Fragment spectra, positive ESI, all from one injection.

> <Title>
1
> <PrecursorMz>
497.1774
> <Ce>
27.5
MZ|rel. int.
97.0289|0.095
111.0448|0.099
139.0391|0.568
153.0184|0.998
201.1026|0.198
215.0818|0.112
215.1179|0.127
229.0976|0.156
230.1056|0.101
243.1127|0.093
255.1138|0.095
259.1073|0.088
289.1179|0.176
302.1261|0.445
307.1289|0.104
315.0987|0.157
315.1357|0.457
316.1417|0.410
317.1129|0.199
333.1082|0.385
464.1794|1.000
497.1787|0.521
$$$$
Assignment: Losses from the precursor: C6H12O6 to 317.1129. Fragments with one fitting formula: 139.0391 C7H7O3+, 97.0289 C5H5O2+.

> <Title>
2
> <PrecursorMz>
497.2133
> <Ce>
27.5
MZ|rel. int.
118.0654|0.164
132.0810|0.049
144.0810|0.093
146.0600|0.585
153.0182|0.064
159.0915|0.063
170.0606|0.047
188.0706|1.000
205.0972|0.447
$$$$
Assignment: Candidate ion formulas, none certain: C23H33N2O10+ 0.65. If C23H33N2O10+: fragments: 205.0972 C11H13N2O2+, 188.0706 C11H10NO2+, 170.0606 C11H8NO+, 159.0915 C10H11N2+, 153.0182 C7H5O4+, 146.0600 C9H8NO+, 144.0810 C10H10N+, 132.0810 C9H10N+, 118.0654 C8H8N+.

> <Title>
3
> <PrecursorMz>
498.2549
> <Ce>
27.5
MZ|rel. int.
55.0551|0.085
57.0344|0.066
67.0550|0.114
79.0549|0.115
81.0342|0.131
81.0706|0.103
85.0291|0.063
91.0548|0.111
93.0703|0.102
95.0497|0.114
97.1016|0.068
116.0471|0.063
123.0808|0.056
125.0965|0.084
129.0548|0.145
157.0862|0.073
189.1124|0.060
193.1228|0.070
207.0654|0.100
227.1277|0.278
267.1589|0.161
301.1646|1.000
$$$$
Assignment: Likely formula C21H36O12 ([M+NH4]+, ion C21H40NO12+). Estimated probability 0.80.
Peak formulas, by exact mass: 301.1646 C15H25O6+ loss of C6H15NO6; 267.1589 C15H23O4+; 227.1277 C12H19O4+; 207.0654 C11H11O4+; 193.1228 C12H17O2+; 189.1124 C9H17O4+; 157.0862 C8H13O3+; 129.0548 C6H9O3+; 125.0965 C8H13O+; 123.0808 C8H11O+; 97.1016 C7H13+; 95.0497 C6H7O+; 93.0703 C7H9+; 91.0548 C7H7+; 85.0291 C4H5O2+; 81.0706 C6H9+; 81.0342 C5H5O+; 79.0549 C6H7+; 67.0550 C5H7+; 57.0344 C3H5O+; 55.0551 C4H7+

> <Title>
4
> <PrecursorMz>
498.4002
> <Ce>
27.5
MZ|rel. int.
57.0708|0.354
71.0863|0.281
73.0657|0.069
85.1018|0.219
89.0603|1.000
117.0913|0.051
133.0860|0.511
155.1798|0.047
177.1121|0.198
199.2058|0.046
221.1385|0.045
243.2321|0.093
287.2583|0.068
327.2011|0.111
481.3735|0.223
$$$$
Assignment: Tentatively CCCCCCCCCCCOCCOCCOCCOCCOCCOCCOCCO or a related isomer (C25H52O8, [M+NH4]+). Likely class: Organooxygen compounds. Estimated probability 0.52.
Peak formulas, by exact mass: 481.3735 C25H53O8+ loss of NH3; 327.2011 C14H31O8+ loss of C11H25N; 243.2321 C15H31O2+; 221.1385 C10H21O5+; 199.2058 C13H27O+; 177.1121 C8H17O4+; 155.1798 C11H23+; 133.0860 C6H13O3+; 117.0913 C6H13O2+; 89.0603 C4H9O2+; 85.1018 C6H13+; 73.0657 C4H9O+; 71.0863 C5H11+; 57.0708 C4H9+
Ranked candidates for C25H52O8 [M+NH4]+: CCCCCCCCCCOCC(C)OCCOCCOCCOCCOCCOCCO (0.30); CCCCCCCCCCCOCCOCCOCCOCCOCCOCCOCCO (0.12); none of these (0.58)

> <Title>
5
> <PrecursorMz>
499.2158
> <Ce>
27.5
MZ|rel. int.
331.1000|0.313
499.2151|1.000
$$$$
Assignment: Best ion formula, uncertain: C22H36NaO11+. Estimated probability 0.81.
Peak formulas, by exact mass: 499.2151 C22H36NaO11+ precursor; 331.1000 C12H20NaO9+ loss of C10H16O2

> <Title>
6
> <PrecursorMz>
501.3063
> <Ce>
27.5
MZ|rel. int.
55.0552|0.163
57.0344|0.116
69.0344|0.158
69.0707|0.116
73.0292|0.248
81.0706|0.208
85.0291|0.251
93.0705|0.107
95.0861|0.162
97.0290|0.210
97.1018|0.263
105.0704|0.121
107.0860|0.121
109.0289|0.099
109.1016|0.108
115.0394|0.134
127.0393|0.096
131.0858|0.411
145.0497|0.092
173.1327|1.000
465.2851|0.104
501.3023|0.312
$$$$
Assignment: Best ion formula, uncertain: C26H45O9+. Estimated probability 0.84.
Peak formulas, by exact mass: 501.3023 C26H45O9+ precursor; 465.2851 C26H41O7+ loss of 2 H2O; 173.1327 C13H17+; 145.0497 C6H9O4+; 131.0858 C10H11+; 127.0393 C6H7O3+; 115.0394 C5H7O3+; 109.1016 C8H13+; 109.0289 C6H5O2+; 107.0860 C8H11+; 105.0704 C8H9+; 97.1018 C7H13+; 97.0290 C5H5O2+; 95.0861 C7H11+; 93.0705 C7H9+; 85.0291 C4H5O2+; 81.0706 C6H9+; 73.0292 C3H5O2+; 69.0707 C5H9+; 69.0344 C4H5O+; 57.0344 C3H5O+; 55.0552 C4H7+

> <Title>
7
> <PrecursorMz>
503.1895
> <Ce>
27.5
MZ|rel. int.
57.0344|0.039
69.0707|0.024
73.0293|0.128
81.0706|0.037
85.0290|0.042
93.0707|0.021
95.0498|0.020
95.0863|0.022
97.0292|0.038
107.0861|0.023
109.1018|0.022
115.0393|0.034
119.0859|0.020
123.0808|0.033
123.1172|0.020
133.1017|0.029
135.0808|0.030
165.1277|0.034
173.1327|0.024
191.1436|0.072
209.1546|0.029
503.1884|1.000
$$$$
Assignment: Fragments with one fitting formula: 173.1327 C13H17+, 165.1277 C11H17O+, 135.0808 C9H11O+, 133.1017 C10H13+, 123.1172 C9H15+, 123.0808 C8H11O+, 119.0859 C9H11+, 115.0393 C5H7O3+, 109.1018 C8H13+, 107.0861 C8H11+, 85.0290 C4H5O2+.

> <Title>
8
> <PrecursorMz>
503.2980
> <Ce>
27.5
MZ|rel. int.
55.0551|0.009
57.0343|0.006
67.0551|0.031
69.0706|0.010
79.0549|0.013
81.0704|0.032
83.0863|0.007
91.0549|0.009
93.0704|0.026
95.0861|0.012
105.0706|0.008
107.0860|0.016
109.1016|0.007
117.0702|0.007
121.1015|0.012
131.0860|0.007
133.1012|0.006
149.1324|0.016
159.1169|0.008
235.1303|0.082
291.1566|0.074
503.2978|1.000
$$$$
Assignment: Likely formula C27H44O7 ([M+Na]+, ion C27H44NaO7+). Estimated probability 0.87.
Peak formulas, by exact mass: 503.2978 C27H44NaO7+ precursor; 291.1566 C15H24NaO4+; 235.1303 C12H20NaO3+; 159.1169 C12H15+; 149.1324 C11H17+; 133.1012 C10H13+; 131.0860 C10H11+; 121.1015 C9H13+; 117.0702 C9H9+; 109.1016 C8H13+; 107.0860 C8H11+; 105.0706 C8H9+; 95.0861 C7H11+; 93.0704 C7H9+; 91.0549 C7H7+; 83.0863 C6H11+; 81.0704 C6H9+; 79.0549 C6H7+; 69.0706 C5H9+; 67.0551 C5H7+; 57.0343 C3H5O+; 55.0551 C4H7+

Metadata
Study organism: Bergenia purpurascens
MS platform: Q Exactive
Project: Reference metabolome of Bergenia purpurascens, several tissues, redundant spectra removed
